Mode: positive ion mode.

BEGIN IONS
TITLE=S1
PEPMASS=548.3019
119.0859 100 C9H11+
531.2748 24 C33H39O6+ (NH3 lost)
120.0895 11
133.0654 11 C9H9O+
263.1279 10 C15H19O4+
532.2780 9
397.2026 7 C24H29O5+ (C9H13NO lost)
135.0808 5 C9H11O+
411.1800 3
END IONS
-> Ion C33H42NO6+, likely [M+NH4]+ of C33H38O6; structure open. A better scan would help confirm this. (p = 0.84). RT 884 s.

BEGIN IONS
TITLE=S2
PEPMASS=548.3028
119.0858 100 C9H11+
531.2756 26 C33H39O6+ (NH3 lost)
133.0650 14 C9H9O+
263.1276 10 C15H19O4+
532.2786 9
397.2018 8 C24H29O5+ (C9H13NO lost)
120.0896 7
135.0806 5 C9H11O+
307.1190 3
111.0453 3
533.2806 3
END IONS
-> Ion C33H42NO6+, likely [M+NH4]+ of C33H38O6; structure open. A better scan would help confirm this. (p = 0.83). RT 886 s.

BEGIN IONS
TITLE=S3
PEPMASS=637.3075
637.3048 100 C33H51O8P2+ (precursor)
337.0237 47 C11H15O8P2+
393.0865 38 C15H23O8P2+
581.2429 30 C29H43O8P2+ (C4H8 lost)
525.1804 19 C25H35O8P2+ (C8H16 lost)
147.1168 15 C11H15+
582.2467 9
239.0468 9 C11H12O4P+
469.1176 7 C21H27O8P2+ (C12H24 lost)
394.0905 6
338.0275 6
526.1838 5
552.2726 4
295.1102 3 C15H20O4P+
163.0155 2 C5H8O4P+
227.0473 2 C10H12O4P+
83.0498 2 C5H7O+
189.1636 2
260.9922 2
470.1208 2
148.1205 2
583.2489 2
END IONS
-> Tentative composition C33H51O8P2+. (p = 0.58). RT 897 s.
Ranked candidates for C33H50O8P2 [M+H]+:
  CC(C)(C)c1ccc(OP2(=O)OCC3(CO2)COP(=O)(Oc2ccc(C(C)(C)C)cc2C(C)(C)C)OC3)c(C(C)(C)C)c1, p=0.47
  none of these, p=0.53

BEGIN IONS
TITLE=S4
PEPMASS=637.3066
637.3052 100 C33H51O8P2+ (precursor)
337.0237 47 C11H15O8P2+
393.0864 41 C15H23O8P2+
581.2427 32 C29H43O8P2+ (C4H8 lost)
525.1802 22 C25H35O8P2+ (C8H16 lost)
147.1169 14 C11H15+
582.2462 11
469.1178 8 C21H27O8P2+ (C12H24 lost)
239.0468 7 C11H12O4P+
394.0897 7
526.1840 6
338.0273 6
83.0497 3 C5H7O+
295.1094 3 C15H20O4P+
163.0155 3 C5H8O4P+
189.1641 2 C14H21+
470.1216 2
583.2498 2
260.9921 2
227.0468 2
148.1203 2
END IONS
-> Tentative composition C33H51O8P2+. (p = 0.58). RT 901 s.

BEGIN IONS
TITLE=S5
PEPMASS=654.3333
637.3052 100 C33H51O8P2+ (NH3 lost)
581.2431 42 C29H43O8P2+ (C4H11N lost)
638.3096 33
393.0865 29 C15H23O8P2+
525.1807 21 C25H35O8P2+ (C8H19N lost)
337.0240 19 C11H15O8P2+
582.2461 13
526.1843 7
639.3127 6
147.1170 5 C11H15+
239.0470 4 C11H12O4P+
469.1187 4 C21H27O8P2+ (C12H27N lost)
394.0909 3
END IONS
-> Tentative composition C33H54NO8P2+. The call may need more than this one scan. (p = 0.67). RT 902 s.
Ranked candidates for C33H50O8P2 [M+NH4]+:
  CC(C)(C)c1ccc(OP2(=O)OCC3(CO2)COP(=O)(Oc2ccc(C(C)(C)C)cc2C(C)(C)C)OC3)c(C(C)(C)C)c1, p=0.34
  none of these, p=0.66

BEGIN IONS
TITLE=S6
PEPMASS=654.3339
637.3047 100 C33H51O8P2+ (NH3 lost)
581.2427 46 C29H43O8P2+ (C4H11N lost)
638.3084 36
393.0866 31 C15H23O8P2+
525.1805 26 C25H35O8P2+ (C8H19N lost)
337.0243 22 C11H15O8P2+
582.2462 14
526.1851 8
639.3113 8
147.1167 8 C11H15+
469.1193 6 C21H27O8P2+ (C12H27N lost)
394.0894 5
583.2520 4
239.0482 3
END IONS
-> Tentative composition C33H54NO8P2+. The call may need more than this one scan. (p = 0.67). RT 903 s.
Ranked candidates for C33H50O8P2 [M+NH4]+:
  CC(C)(C)c1ccc(OP2(=O)OCC3(CO2)COP(=O)(Oc2ccc(C(C)(C)C)cc2C(C)(C)C)OC3)c(C(C)(C)C)c1, p=0.34
  none of these, p=0.66

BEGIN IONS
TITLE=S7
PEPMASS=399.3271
399.3253 100 C27H43O2+ (precursor)
173.0961 84 C12H13O+
191.1066 69 C12H15O2+
381.3151 25 C27H41O+ (H2O lost)
175.1110 19
192.1098 10
174.0995 10
382.3198 6
213.1283 5 C15H17O+ (C12H26O lost)
145.1010 5 C11H13+
147.0804 5 C10H11O+
END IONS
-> Ion C27H43O2+, likely [M+H]+ of C27H42O2; structure open. Class: Steroids and steroid derivatives. (p = 0.89). RT 903 s.
Ranked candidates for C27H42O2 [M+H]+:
  CC(C)CCCC(C)C1CCC2C3=C(CCC21C)C1(C)CCC(O)CC1=CC3=O, p=0.44
  CC1=C(C=CC2=CCCC3(C)C2CCC3C(C)CCCC(C)C)CC(O)CC1=O, p=0.06
  none of these, p=0.50

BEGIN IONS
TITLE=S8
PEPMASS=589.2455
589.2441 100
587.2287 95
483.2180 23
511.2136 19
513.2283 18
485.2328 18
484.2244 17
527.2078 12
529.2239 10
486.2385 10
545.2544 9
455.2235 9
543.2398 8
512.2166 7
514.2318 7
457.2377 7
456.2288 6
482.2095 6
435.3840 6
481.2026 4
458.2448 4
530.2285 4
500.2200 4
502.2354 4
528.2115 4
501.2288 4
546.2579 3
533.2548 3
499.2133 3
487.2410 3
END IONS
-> Tentative composition C35H33N4O5+. RT 916 s.

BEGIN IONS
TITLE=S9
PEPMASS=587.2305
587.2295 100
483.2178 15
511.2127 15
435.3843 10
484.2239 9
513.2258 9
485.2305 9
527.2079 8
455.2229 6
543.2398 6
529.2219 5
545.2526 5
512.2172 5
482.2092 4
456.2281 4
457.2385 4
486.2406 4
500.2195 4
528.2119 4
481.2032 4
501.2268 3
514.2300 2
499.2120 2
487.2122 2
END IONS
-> Mass differences fit CO2 to 543.2398, C2H4O2 to 527.2079. RT 920 s.

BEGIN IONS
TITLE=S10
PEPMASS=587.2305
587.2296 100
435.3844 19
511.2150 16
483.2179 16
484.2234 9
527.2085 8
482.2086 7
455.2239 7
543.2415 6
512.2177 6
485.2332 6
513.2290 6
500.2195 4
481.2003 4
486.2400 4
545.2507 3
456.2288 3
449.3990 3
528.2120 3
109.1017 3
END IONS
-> Mass differences fit CO2 to 543.2415, C2H4O2 to 527.2085, C2H2O3 to 513.2290. Low-mass fragments fit 109.1017 C8H13+. RT 922 s.

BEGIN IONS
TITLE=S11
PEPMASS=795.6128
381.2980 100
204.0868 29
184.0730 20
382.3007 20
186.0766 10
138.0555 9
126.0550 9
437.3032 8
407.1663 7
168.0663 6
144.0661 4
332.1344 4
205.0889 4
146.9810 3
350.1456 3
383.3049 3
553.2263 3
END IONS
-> Low-mass fragments fit 168.0663 C8H10NO3+, 138.0555 C7H8NO2+. RT 929 s.

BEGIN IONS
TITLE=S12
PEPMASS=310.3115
310.3101 100 C20H40NO+ (precursor)
293.2838 18 C20H37O+ (NH3 lost)
275.2736 10 C20H35+ (H2O + NH3 lost)
97.1017 6 C7H13+
83.0859 6 C6H11+
95.0862 5 C7H11+
114.0916 5 C6H12NO+ (C14H28 lost)
107.0858 5 C8H11+
242.2484 5 C15H32NO+ (C5H8 lost)
111.0812 4 C7H11O+ (C13H29N lost)
END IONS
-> A weak lead: FA 20:1 amide, C20H39NO, [M+H]+. (p = 0.51). RT 930 s.

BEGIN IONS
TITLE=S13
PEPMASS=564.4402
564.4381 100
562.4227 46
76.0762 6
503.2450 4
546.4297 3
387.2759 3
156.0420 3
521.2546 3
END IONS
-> Ion C30H63NO6P+, likely [M+H]+ of C30H62NO6P; structure open. RT 943 s.

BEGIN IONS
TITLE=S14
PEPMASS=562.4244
562.4228 100 C30H61NO6P+ (precursor)
390.4098 5 C27H52N+ (C3H9O6P lost)
76.0764 2 C3H10NO+
156.0419 2 C3H11NO4P+
212.0682 2 C6H15NO5P+
391.4121 2
408.4197 1 C27H54NO+ (C3H7O5P lost)
END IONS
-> A weak lead: LPE O-25:2, C30H60NO6P, [M+H]+. (p = 0.66). RT 947 s.

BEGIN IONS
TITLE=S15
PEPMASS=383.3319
383.3308 100 C27H43O+ (precursor)
381.2976 63
365.3200 51 C27H41+ (H2O lost)
211.1476 19 C16H19+ (C11H24O lost)
157.1011 17 C12H13+
363.3049 15
183.1163 13 C14H15+
366.3225 13
197.1322 12 C15H17+ (C12H26O lost)
225.1636 10 C17H21+ (C10H22O lost)
199.1483 10 C15H19+ (C12H24O lost)
159.1169 10 C12H15+
185.1317 9
213.1637 9 C16H21+ (C11H22O lost)
171.1171 8 C13H15+
169.1000 8
145.1013 7 C11H13+
83.0862 7 C6H11+
143.0854 6 C11H11+
155.0861 6 C12H11+
81.0706 6 C6H9+
97.1021 6 C7H13+
239.1794 6 C18H23+ (C9H20O lost)
253.1949 6 C19H25+ (C8H18O lost)
131.0856 5 C10H11+
95.0865 5 C7H11+
173.1328 5 C13H17+
END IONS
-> The ion is C27H43O+. (p = 1.00). RT 947 s.
Ranked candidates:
  CC(C)CCCC(C)C1CC=C2C3=C(CCC21C)C1(C)CCC(O)CC1=CC3 as [M+H]+, p=0.08
  CC(C)CCCC(C)C1CCC2C3C(O)C=C4CC(O)CCC4(C)C3CC(O)C12C as [M+H-2H2O]+, p=0.06
  none of these, p=0.86

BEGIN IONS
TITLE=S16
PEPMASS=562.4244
562.4225 100 C30H61NO6P+ (precursor)
390.4094 6 C27H52N+ (C3H9O6P lost)
156.0421 3 C3H11NO4P+
212.0678 3 C6H15NO5P+
76.0762 1 C3H10NO+
391.4131 1
408.4212 1 C27H54NO+ (C3H7O5P lost)
END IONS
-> A weak lead: LPE O-25:2, C30H60NO6P, [M+H]+. (p = 0.66). RT 948 s.

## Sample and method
Source: Verongula (sponge)
This injection: extract: dichloromethane-methanol (1:1); method: C18 reversed phase, positive ESI, Bruker ImpactII Qq-TOF; material: frozen sponge tissue
Dataset: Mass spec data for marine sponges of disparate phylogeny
